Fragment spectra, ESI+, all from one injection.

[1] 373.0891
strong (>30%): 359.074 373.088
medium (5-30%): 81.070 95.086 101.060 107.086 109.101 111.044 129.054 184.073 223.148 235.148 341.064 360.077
Small ions: 129.054 C6H9O3+, 111.044 C6H7O2+, 109.101 C8H13+, 107.086 C8H11+, 101.060 C5H9O2+. Retention 47.8 min.

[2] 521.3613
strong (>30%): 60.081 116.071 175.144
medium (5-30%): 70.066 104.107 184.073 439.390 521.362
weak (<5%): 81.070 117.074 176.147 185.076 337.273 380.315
Small ions: 116.071 C5H10NO2+, 104.107 C5H14NO+. Retention 47.8 min.

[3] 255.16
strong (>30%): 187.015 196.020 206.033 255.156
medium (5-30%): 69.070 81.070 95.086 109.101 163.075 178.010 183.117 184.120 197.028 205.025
Small ions: 109.101 C8H13+, 95.086 C7H11+. Retention 47.8 min.

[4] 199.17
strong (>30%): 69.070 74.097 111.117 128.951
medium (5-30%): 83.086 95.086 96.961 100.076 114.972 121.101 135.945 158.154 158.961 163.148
Small ions: 111.117 C8H15+. Retention 47.9 min.

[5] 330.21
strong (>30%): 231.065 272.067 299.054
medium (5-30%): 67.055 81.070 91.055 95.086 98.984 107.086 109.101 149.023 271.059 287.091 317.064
Small ions: 109.101 C8H13+, 107.086 C8H11+, 95.086 C7H11+, 91.055 C7H7+. Often a marker: 91.055 (benzyl or tropylium); isomers are possible. Retention 47.9 min.

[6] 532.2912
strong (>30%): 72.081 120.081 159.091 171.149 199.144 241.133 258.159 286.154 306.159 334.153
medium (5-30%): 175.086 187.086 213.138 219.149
Small ions: 171.149 C9H19N2O+, 159.091 C10H11N2+, 120.081 C8H10N+. Often a marker: 159.091 (tryptophan immonium), 120.081 (phenylalanine immonium); isomers are possible. Retention 47.9 min.

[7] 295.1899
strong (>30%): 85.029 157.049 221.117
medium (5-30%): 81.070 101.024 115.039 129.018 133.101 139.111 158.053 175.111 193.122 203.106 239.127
Small ions: 157.049 C7H9O4+, 139.111 C9H15O+, 133.101 C10H13+, 129.018 C5H5O4+, 115.039 C5H7O3+, 101.024 C4H5O3+. Retention 47.9 min.

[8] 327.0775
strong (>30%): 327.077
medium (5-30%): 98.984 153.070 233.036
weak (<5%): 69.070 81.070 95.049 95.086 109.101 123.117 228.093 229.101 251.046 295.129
Small ions: 123.117 C9H15+, 109.101 C8H13+, 95.086 C7H11+, 95.049 C6H7O+. Retention 47.9 min.

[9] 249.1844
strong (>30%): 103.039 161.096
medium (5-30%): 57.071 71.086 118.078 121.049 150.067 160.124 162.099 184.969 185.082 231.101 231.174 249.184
Small ions: 161.096 C11H13O+. Retention 47.9 min.

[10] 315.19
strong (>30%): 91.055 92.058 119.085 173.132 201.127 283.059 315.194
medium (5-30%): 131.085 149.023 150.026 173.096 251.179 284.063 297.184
Small ions: 173.132 C13H17+, 131.085 C10H11+, 119.085 C9H11+, 91.055 C7H7+. Often a marker: 91.055 (benzyl or tropylium); isomers are possible. Retention 47.9 min.

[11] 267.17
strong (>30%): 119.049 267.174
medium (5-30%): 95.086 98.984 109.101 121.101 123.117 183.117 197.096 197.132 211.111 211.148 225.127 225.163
Small ions: 123.117 C9H15+, 109.101 C8H13+, 95.086 C7H11+. Retention 48.0 min.

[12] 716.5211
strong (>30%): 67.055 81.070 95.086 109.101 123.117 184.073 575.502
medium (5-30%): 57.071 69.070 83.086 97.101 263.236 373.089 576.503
Small ions: 123.117 C9H15+, 109.101 C8H13+, 97.101 C7H13+, 95.086 C7H11+. Retention 48.0 min.

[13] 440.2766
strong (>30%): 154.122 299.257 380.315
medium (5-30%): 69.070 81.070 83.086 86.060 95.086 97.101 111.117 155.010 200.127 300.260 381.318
Small ions: 154.122 C9H16NO+, 111.117 C8H15+, 97.101 C7H13+, 95.086 C7H11+, 86.060 C4H8NO+. Retention 48.0 min.

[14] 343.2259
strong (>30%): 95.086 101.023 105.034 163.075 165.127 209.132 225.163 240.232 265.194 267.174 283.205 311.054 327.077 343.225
Small ions: 165.127 C11H17O+, 101.023 C4H5O3+, 95.086 C7H11+. Retention 48.0 min.

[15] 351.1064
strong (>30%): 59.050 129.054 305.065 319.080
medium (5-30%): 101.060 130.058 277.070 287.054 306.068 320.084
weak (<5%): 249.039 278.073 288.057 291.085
Small ions: 129.054 C6H9O3+, 101.060 C5H9O2+. Retention 48.0 min.

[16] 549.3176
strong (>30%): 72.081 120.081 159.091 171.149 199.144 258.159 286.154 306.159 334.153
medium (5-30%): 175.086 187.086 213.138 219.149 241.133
Small ions: 171.149 C9H19N2O+, 159.091 C10H11N2+, 120.081 C8H10N+. Often a marker: 159.091 (tryptophan immonium), 120.081 (phenylalanine immonium); isomers are possible. Retention 48.1 min.

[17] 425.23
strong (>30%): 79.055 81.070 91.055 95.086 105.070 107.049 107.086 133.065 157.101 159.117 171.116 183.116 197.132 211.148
Small ions: 171.116 C13H15+, 159.117 C12H15+, 157.101 C12H13+, 107.086 C8H11+, 107.049 C7H7O+, 105.070 C8H9+, 95.086 C7H11+, 91.055 C7H7+. Often a marker: 91.055 (benzyl or tropylium); isomers are possible. Retention 48.1 min.

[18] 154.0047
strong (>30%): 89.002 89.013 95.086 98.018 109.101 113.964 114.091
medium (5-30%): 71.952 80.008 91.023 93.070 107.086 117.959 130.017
Not annotated. Retention 48.1 min.

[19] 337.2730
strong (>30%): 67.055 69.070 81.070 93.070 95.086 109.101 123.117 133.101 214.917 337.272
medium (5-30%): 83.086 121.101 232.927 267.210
Small ions: 133.101 C10H13+, 123.117 C9H15+, 109.101 C8H13+, 95.086 C7H11+, 93.070 C7H9+. Retention 48.1 min.

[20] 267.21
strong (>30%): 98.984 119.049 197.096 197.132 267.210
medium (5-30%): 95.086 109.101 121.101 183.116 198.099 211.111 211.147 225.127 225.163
Small ions: 109.101 C8H13+, 95.086 C7H11+. Retention 48.1 min.

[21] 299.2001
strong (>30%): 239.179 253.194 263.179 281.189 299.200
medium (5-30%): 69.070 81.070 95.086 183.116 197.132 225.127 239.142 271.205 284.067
Small ions: 95.086 C7H11+. Retention 48.1 min.

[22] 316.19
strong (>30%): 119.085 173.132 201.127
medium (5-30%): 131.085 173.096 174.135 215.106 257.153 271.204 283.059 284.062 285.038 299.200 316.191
Small ions: 173.132 C13H17+, 131.085 C10H11+, 119.085 C9H11+. Retention 48.1 min.

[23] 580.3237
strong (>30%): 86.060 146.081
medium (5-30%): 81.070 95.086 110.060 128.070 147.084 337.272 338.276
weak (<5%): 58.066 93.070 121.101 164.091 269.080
Small ions: 146.081 C6H12NO3+, 128.070 C6H10NO2+, 110.060 C6H8NO+, 95.086 C7H11+. Retention 48.1 min.

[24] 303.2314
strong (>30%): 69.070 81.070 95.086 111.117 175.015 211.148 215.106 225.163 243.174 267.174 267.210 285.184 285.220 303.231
Small ions: 111.117 C8H15+, 95.086 C7H11+. Retention 48.1 min.

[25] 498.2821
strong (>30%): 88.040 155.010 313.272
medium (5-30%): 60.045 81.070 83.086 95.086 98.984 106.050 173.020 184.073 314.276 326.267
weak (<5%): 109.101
Small ions: 106.050 C3H8NO3+, 95.086 C7H11+, 88.040 C3H6NO2+, 83.086 C6H11+. Retention 48.1 min.

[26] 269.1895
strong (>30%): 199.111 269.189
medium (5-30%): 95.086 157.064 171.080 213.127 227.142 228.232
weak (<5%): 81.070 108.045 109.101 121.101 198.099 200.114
Small ions: 157.064 C11H9O+, 109.101 C8H13+, 95.086 C7H11+. Retention 48.1 min.

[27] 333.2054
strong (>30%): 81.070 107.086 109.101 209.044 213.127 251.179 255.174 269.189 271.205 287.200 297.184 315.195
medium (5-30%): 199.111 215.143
Small ions: 109.101 C8H13+, 107.086 C8H11+. Retention 48.2 min.

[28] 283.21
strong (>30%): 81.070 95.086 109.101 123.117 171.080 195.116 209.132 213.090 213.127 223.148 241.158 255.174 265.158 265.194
Small ions: 123.117 C9H15+, 109.101 C8H13+, 95.086 C7H11+. Retention 48.2 min.

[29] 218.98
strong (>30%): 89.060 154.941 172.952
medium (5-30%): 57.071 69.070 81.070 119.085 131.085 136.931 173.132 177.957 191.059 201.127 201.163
Unassigned. Retention 48.2 min.

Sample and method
Species: Aspergillus wentii
Acquired on: Q Exactive
Study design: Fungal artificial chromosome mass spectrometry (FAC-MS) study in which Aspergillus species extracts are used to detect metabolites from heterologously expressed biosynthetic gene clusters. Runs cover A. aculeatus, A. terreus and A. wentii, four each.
Data set: FAC-MS A terreus
Tags: FAC-MS
